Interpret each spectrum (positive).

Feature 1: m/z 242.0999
+++ (> 30 %) at m/z 242.100 [precursor].
++ (5–30 %) at m/z 224.090 [C9H15NNaO4+ loss of H2O] / 153.052 [C6H10NaO3+ loss of C3H7NO2] / 112.037 [C3H7NNaO2+].
+ (≤ 5 %) at m/z 225.160 / 225.124 / 225.094 / 224.055 / 210.087 / 207.102 / 197.128 / 187.144 / 178.086 / 175.119 / 171.063 [C6H12NaO4+ loss of C3H5NO] / 165.091 / 141.102 / 133.065 [C9H9O+] / 129.102 / 123.044 [C7H7O2+] / 116.071 [C5H10NO2+] / 107.049 [C7H7O+] / 101.071 / 86.097 [C5H12N+] / 84.081 [C5H10N+] / 84.044 [C4H6NO+] / 74.060 [C3H8NO+] / 70.065 [C4H8N+].
Which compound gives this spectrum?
[M+Na]+ of C9H17NO5, probably pantothenic acid, CC(C)(CO)C(O)C(=O)NCCC(=O)O. A better scan would help confirm this. (p = 0.73). Elutes at 33 s.
Possible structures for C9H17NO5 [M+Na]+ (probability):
- 0.73 pantothenic acid, CC(C)(CO)C(O)C(=O)NCCC(=O)O
- 0.27 none of these

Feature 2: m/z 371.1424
+++ (> 30 %) at m/z 227.103 [C10H15N2O4+] / 192.066 [C10H10NO3+] / 116.071 [C5H10NO2+] / 84.081 [C5H10N+] / 72.081 [C4H10N+] / 70.065 [C4H8N+].
++ (5–30 %) at m/z 353.136 [C16H21N2O7+ loss of H2O] / 335.124 [C16H19N2O6+ loss of 2 H2O] / 282.171 / 209.092 [C10H13N2O3+] / 182.081 [C9H12NO3+] / 164.070 [C9H10NO2+] / 152.071 [C8H10NO2+] / 140.069 / 136.076 [C8H10NO+] / 130.086 [C6H12NO2+] / 129.103 [C6H13N2O+] / 128.071 [C6H10NO2+] / 127.086 [C6H11N2O+] / 120.081 [C8H10N+] / 114.067 / 111.044 [C6H7O2+] / 110.071 / 97.028 [C5H5O2+] / 86.097 [C5H12N+] / 84.045 [C4H6NO+] / 58.066 [C3H8N+] / 55.055 [C4H7+].
Annotation?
Best ion formula, uncertain: C16H23N2O8+. A better scan would help confirm this. (p = 0.64). Elutes at 33 s.

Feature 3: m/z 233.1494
+++ (> 30 %) at m/z 132.102 [C6H14NO2+] / 74.060 [C3H8NO+].
++ (5–30 %) at m/z 233.150 [precursor] / 198.076 / 187.144 [C9H19N2O2+ loss of CH2O2] / 178.017 / 132.011 / 101.071 [C4H9N2O+] / 86.097 [C5H12N+] / 84.081 [C5H10N+] / 70.065 [C4H8N+] / 56.050 [C3H6N+].
+ (≤ 5 %) at m/z 215.139 [C10H19N2O3+ loss of H2O] / 210.951 / 188.147 / 188.075 / 146.027 / 121.065 [C8H9O+] / 114.066 / 84.045 [C4H6NO+] / 58.066.
Identity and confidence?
C10H21N2O4+; most likely C10H20N2O4 as [M+H]+. No structure assigned. (p = 0.94). Elutes at 33 s.
Possible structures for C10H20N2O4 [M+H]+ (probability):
- 0.30 Threonylleucine, CC(C)CC(NC(=O)C(N)C(C)O)C(=O)O
- 0.10 Thr-Ile, CCC(C)C(NC(=O)C(N)C(C)O)C(=O)O
- 0.60 none of these

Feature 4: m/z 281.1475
+++ (> 30 %) at m/z 195.113 [C10H15N2O2+ loss of C4H6O2] / 123.079 / 84.081 [C5H10N+] / 72.081 [C4H10N+].
++ (5–30 %) at m/z 281.150 [precursor] / 236.092 [C12H14NO4+ loss of C2H7N] / 182.081 [C9H12NO3+ loss of C5H9NO] / 176.071 [C10H10NO2+] / 165.055 [C9H9O3+] / 136.076 [C8H10NO+] / 132.066 [C5H10NO3+] / 130.086 [C6H12NO2+] / 129.103 [C6H13N2O+] / 122.071 / 120.081 [C8H10N+] / 116.071 [C5H10NO2+] / 86.097 [C5H12N+] / 86.060 [C4H8NO+] / 84.045 [C4H6NO+] / 70.066 [C4H8N+] / 55.055 [C4H7+].
+ (≤ 5 %) at m/z 264.085 / 262.154 / 132.081 / 60.045.
Identity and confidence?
[M+H]+ of C14H20N2O4; a weak lead is Val-Tyr, CC(C)C(N)C(=O)NC(Cc1ccc(O)cc1)C(=O)O or something close to it. (p = 0.70). Elutes at 34 s.
Possible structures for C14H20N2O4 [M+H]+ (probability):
- 0.70 Val-Tyr, CC(C)C(N)C(=O)NC(Cc1ccc(O)cc1)C(=O)O
- 0.30 none of these

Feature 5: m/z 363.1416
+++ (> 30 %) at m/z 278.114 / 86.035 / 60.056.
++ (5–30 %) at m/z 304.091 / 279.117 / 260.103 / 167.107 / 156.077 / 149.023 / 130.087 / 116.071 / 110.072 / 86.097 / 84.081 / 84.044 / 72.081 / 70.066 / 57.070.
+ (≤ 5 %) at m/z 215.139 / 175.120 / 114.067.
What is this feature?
By mass alone: 130.087 C6H12NO2+, 116.071 C5H10NO2+, 86.097 C5H12N+, 84.081 C5H10N+, 84.044 C4H6NO+, 72.081 C4H10N+, 70.066 C4H8N+, 57.070 C4H9+. Possible markers: 86.097 (leucine or isoleucine immonium), 84.081 (lysine or pipecolate immonium), 70.066 (proline immonium). Elutes at 34 s.

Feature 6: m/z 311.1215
+++ (> 30 %) at m/z 213.124 [C10H17N2O3+ loss of C4H2O3] / 212.038 / 182.082 [C9H12NO3+] / 136.076 [C8H10NO+] / 120.081 [C8H10N+] / 116.071 [C5H10NO2+] / 84.081 [C5H10N+] / 84.045 [C4H6NO+] / 72.081 [C4H10N+] / 70.066 [C4H8N+].
++ (5–30 %) at m/z 311.119 / 294.135 / 294.097 [C14H16NO6+ loss of NH3] / 266.075 / 186.107 / 178.098 / 165.114 / 165.055 [C9H9O3+] / 163.123 [C10H15N2+] / 152.071 [C8H10NO2+] / 140.071 [C7H10NO2+] / 130.086 [C6H12NO2+] / 129.102 [C6H13N2O+] / 128.070 [C6H10NO2+] / 127.032 / 86.096 [C5H12N+] / 81.034 [C5H5O+] / 60.045 [C2H6NO+].
Annotation?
Tentatively Glutamyltyrosine, NC(CCC(=O)NC(Cc1ccc(O)cc1)C(=O)O)C(=O)O (C14H18N2O6, [M+H]+). A better scan would help confirm this. (p = 0.54). Elutes at 35 s.
Possible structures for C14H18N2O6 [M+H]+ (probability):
- 0.54 Glutamyltyrosine, NC(CCC(=O)NC(Cc1ccc(O)cc1)C(=O)O)C(=O)O
- 0.46 none of these

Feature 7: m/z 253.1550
+++ (> 30 %) at m/z 253.154 [precursor] / 237.160 / 235.144 [C13H19N2O2+ loss of H2O] / 206.118 [C12H16NO2+ loss of CH5NO] / 195.113 [C10H15N2O2+ loss of C3H6O] / 104.107 [C5H14NO+] / 86.097 [C5H12N+] / 84.081 [C5H10N+] / 70.065 [C4H8N+].
++ (5–30 %) at m/z 236.092 / 235.108 / 234.123 / 212.139 / 207.114 [C11H15N2O2+ loss of C2H6O] / 190.086 [C11H12NO2+ loss of C2H9NO] / 167.082 [C8H11N2O2+ loss of C5H10O] / 166.086 [C9H12NO2+ loss of C4H9NO] / 162.092 [C10H12NO+ loss of C3H9NO2] / 138.019 [C6H4NO3+] / 136.076 [C8H10NO+] / 130.086 [C6H12NO2+] / 121.065 [C8H9O+] / 120.080 [C8H10N+] / 110.072 / 107.049 [C7H7O+] / 88.076 [C4H10NO+] / 72.081 [C4H10N+] / 58.066 [C3H8N+].
Identity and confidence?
[M+H]+ of C13H20N2O3; a weak lead is NCCCCNC(Cc1ccc(O)cc1)C(=O)O or something close to it. (p = 0.56). Elutes at 35 s.
Possible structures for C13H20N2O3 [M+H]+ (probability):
- 0.46 NCCCCNC(Cc1ccc(O)cc1)C(=O)O
- 0.54 none of these

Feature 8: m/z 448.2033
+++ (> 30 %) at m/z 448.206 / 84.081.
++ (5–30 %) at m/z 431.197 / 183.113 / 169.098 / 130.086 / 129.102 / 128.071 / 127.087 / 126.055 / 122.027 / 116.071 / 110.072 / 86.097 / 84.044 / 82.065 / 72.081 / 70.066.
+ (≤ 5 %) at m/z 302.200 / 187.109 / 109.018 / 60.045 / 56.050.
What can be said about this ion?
By mass alone: 128.071 C6H10NO2+, 116.071 C5H10NO2+, 86.097 C5H12N+, 84.081 C5H10N+, 84.044 C4H6NO+, 82.065 C5H8N+, 72.081 C4H10N+, 70.066 C4H8N+, 60.045 C2H6NO+, 56.050 C3H6N+. Possible markers: 86.097 (leucine or isoleucine immonium), 84.081 (lysine or pipecolate immonium), 84.044 (glutamate or glutamine fragment). Elutes at 35 s.

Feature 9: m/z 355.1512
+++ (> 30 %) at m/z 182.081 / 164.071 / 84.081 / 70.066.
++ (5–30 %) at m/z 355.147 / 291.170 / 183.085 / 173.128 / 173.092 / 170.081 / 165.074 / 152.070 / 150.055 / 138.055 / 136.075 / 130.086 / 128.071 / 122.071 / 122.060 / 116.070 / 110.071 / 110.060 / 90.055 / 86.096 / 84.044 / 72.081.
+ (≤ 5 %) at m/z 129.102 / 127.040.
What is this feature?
Candidate ion formulas, none certain: C17H19N6O3+ (score 0.42, explains 96%). By mass alone: 122.071 C6H8N3+, 116.070 C5H10NO2+, 90.055 C3H8NO2+, 86.096 C5H12N+, 84.081 C5H10N+, 84.044 C4H6NO+, 72.081 C4H10N+, 70.066 C4H8N+. Possible markers: 86.096 (leucine or isoleucine immonium), 84.081 (lysine or pipecolate immonium), 70.066 (proline immonium). Elutes at 36 s.

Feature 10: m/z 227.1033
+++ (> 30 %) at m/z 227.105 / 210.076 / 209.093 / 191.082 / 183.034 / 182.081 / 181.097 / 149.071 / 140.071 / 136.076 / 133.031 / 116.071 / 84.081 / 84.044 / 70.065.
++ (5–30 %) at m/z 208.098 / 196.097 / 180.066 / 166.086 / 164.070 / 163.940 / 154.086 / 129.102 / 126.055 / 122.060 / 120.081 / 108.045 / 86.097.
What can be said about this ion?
Neutral losses: NH3 to 210.076, H2O to 209.093, CH3NO to 182.081, CH2O2 to 181.097. By mass alone: 120.081 C8H10N+, 116.071 C5H10NO2+, 86.097 C5H12N+, 84.081 C5H10N+, 84.044 C4H6NO+, 70.065 C4H8N+. Possible markers: 120.081 (phenylalanine immonium), 86.097 (leucine or isoleucine immonium), 84.081 (lysine or pipecolate immonium). Elutes at 36 s.

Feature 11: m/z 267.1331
+++ (> 30 %) at m/z 267.133 [precursor] / 206.118 [C12H16NO2+ loss of CH3NO2] / 165.055 [C9H9O3+] / 123.044 [C7H7O2+].
++ (5–30 %) at m/z 250.108 [C13H16NO4+ loss of NH3] / 250.070 / 248.056 / 224.128 [C12H18NO3+ loss of HNCO] / 220.060 / 208.060 [C10H10NO4+ loss of C3H9N] / 181.097 [C9H13N2O2+ loss of C4H6O2] / 155.043 / 149.060 [C9H9O2+] / 122.072 / 120.044 [C7H6NO+] / 116.071 [C5H10NO2+] / 107.049 [C7H7O+] / 104.034 [C3H6NO3+] / 86.097 [C5H12N+] / 84.081 [C5H10N+] / 72.081 [C4H10N+] / 70.065 [C4H8N+].
+ (≤ 5 %) at m/z 202.049 / 192.102 / 140.070 [C7H10NO2+] / 120.081 [C8H10N+].
Best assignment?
C13H19N2O4+; most likely C13H18N2O4 as [M+H]+. No structure assigned. (p = 0.74). Elutes at 37 s.
Possible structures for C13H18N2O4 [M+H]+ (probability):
- 0.39 2-(4-aminobutanoylamino)-3-(4-hydroxyphenyl)propanoic acid, NCCCC(=O)NC(Cc1ccc(O)cc1)C(=O)O
- 0.12 CC(CC(N)=O)NC(Cc1ccc(O)cc1)C(=O)O
- 0.49 none of these

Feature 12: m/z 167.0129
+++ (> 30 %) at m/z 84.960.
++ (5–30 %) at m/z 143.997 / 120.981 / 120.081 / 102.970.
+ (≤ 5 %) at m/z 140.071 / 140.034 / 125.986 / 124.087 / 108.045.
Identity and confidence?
Likely calcium adduct ion: CaC5H7N2O2+. (p = 0.86). Elutes at 38 s.

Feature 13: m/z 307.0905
+++ (> 30 %) at m/z 307.089 [precursor] / 130.087 [C6H12NO2+] / 86.097 [C5H12N+] / 84.081 [C5H10N+].
++ (5–30 %) at m/z 247.069 [C10H12N2NaO4+ loss of C2H4O2] / 159.091 [C10H11N2+] / 152.071 [C8H10NO2+] / 147.077 [C5H11N2O3+] / 137.107 [C8H13N2+] / 132.102 [C6H14NO2+] / 126.091 [C7H12NO+] / 116.070 [C5H10NO2+] / 98.096 [C6H12N+] / 72.081 [C4H10N+] / 70.066 [C4H8N+] / 60.045 [C2H6NO+].
+ (≤ 5 %) at m/z 297.986 / 289.117 / 266.184 / 264.206 / 175.072 / 172.096 [C8H14NO3+] / 156.077 / 129.102 [C6H13N2O+] / 123.055 [C6H7N2O+] / 110.071 / 81.070 [C6H9+] / 56.050 [C3H6N+].
Best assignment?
Best ion formula, uncertain: C12H16N2NaO6+. This ion alone may not settle the call. (p = 0.66). Elutes at 38 s.

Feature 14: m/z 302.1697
+++ (> 30 %) at m/z 143.118 [C7H15N2O+] / 132.066 [C5H10NO3+] / 102.091 [C5H12NO+] / 84.081 [C5H10N+].
++ (5–30 %) at m/z 257.132 / 130.086 [C6H12NO2+] / 129.102 [C6H13N2O+] / 123.117 [C9H15+] / 116.071 [C5H10NO2+] / 86.097 [C5H12N+] / 86.060 [C4H8NO+] / 84.045 [C4H6NO+] / 72.081 [C4H10N+] / 70.065 [C4H8N+].
+ (≤ 5 %) at m/z 128.107 / 62.060.
Best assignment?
C13H24N3O5+; most likely C13H23N3O5 as [M+H]+. No structure assigned. A better scan would help confirm this. (p = 0.76). Elutes at 39 s.

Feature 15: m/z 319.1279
+++ (> 30 %) at m/z 319.129 [precursor] / 301.117 [C16H17N2O4+ loss of H2O] / 211.087 [C13H11N2O+] / 86.097 [C5H12N+].
++ (5–30 %) at m/z 302.122 / 212.090 / 201.033 / 130.086 [C6H12NO2+] / 123.079 / 116.071 [C5H10NO2+] / 84.081 [C5H10N+] / 72.081 [C4H10N+] / 70.065 [C4H8N+].
+ (≤ 5 %) at m/z 300.068 / 275.174 / 241.097 / 223.087 / 201.122 / 158.027 / 136.076 [C8H10NO+] / 132.102 / 129.102 [C6H13N2O+] / 110.071 / 90.055 / 84.044 [C4H6NO+] / 60.045.
What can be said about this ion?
C16H19N2O5+; most likely C16H18N2O5 as [M+H]+. No structure assigned. (p = 0.78). Elutes at 39 s.
Possible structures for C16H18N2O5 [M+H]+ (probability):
- 0.11 1-(9H-pyrido[3,4-b]indol-1-yl)pentane-1,2,3,4,5-pentol, OCC(O)C(O)C(O)C(O)c1nccc2c1[nH]c1ccccc12 (in silico)
- 0.06 OCc1cc2c([nH]c3ccccc32)c(C(O)C(O)C(O)CO)n1
- 0.04 1-(1H-perimidin-2-yl)pentane-1,2,3,4,5-pentol, OCC(O)C(O)C(O)C(O)C1=Nc2cccc3cccc(c23)N1
- 0.79 none of these

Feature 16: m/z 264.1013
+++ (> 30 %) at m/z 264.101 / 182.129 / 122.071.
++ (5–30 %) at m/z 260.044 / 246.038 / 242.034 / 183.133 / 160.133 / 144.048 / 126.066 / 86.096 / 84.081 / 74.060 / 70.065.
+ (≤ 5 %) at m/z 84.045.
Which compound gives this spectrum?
Candidate ion formulas, none certain: C9H18N3O4S+ (score 0.14, explains 78%). By mass alone: 126.066 C5H8N3O+, 86.096 C5H12N+, 84.081 C5H10N+, 74.060 C3H8NO+, 70.065 C4H8N+. Possible markers: 84.081 (lysine or pipecolate immonium), 70.065 (proline immonium). Elutes at 39 s.

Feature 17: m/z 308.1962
+++ (> 30 %) at m/z 308.196 [precursor] / 84.081 [C5H10N+].
++ (5–30 %) at m/z 137.107 [C8H13N2+] / 130.086 [C6H12NO2+] / 126.092 [C7H12NO+] / 102.091 [C5H12NO+] / 86.096 [C5H12N+] / 72.081 [C4H10N+] / 70.065 [C4H8N+].
+ (≤ 5 %) at m/z 291.797 / 266.185 [C14H24N3O2+ loss of C2H2O] / 264.206 [C15H26N3O+ loss of CO2] / 247.068 / 246.089 / 188.073 / 186.106 / 172.096 [C8H14NO3+] / 156.077 [C6H10N3O2+] / 136.076 [C8H10NO+] / 129.102 [C6H13N2O+] / 127.032 / 123.079 / 116.071 [C5H10NO2+] / 111.044 [C6H7O2+] / 98.097 [C6H12N+] / 85.065 [C5H9O+] / 84.044 [C4H6NO+] / 60.045 [C2H6NO+].
Which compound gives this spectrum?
Best ion formula, uncertain: C16H26N3O3+. A better scan would help confirm this. (p = 0.75). Elutes at 40 s.

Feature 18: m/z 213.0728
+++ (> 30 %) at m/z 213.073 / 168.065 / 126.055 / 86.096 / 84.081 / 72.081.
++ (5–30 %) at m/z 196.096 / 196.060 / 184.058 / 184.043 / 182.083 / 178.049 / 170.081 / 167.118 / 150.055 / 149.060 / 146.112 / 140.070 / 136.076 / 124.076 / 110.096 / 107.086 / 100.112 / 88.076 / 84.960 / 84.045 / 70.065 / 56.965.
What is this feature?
Unknown. Elutes at 40 s.

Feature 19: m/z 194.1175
+++ (> 30 %) at m/z 194.117 [precursor] / 135.044 [C8H7O2+ loss of C3H9N].
++ (5–30 %) at m/z 177.054 / 170.973 / 148.112 [C10H14N+ loss of CH2O2] / 136.048 / 58.066 [C3H8N+].
+ (≤ 5 %) at m/z 151.039 / 149.060 [C9H9O2+ loss of C2H7N] / 145.029 / 142.034 / 141.970 / 133.028 / 126.046 / 107.049 [C7H7O+ loss of C4H9NO] / 89.060 / 86.097 [C5H12N+] / 84.081 [C5H10N+] / 70.065 [C4H8N+].
Which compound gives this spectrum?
C11H16NO2+; most likely C11H15NO2 as [M+H]+. No structure assigned. (p = 0.84). Elutes at 41 s.

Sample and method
Sample origin: Mus musculus
Acquired on: Q Exactive
Study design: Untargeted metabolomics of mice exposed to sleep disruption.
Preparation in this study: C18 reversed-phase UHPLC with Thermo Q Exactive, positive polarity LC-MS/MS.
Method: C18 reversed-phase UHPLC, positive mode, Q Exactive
Strain: C57BL/6N
Treatment: sleep disruption (group not specified)
Project: ONR MouseStudy
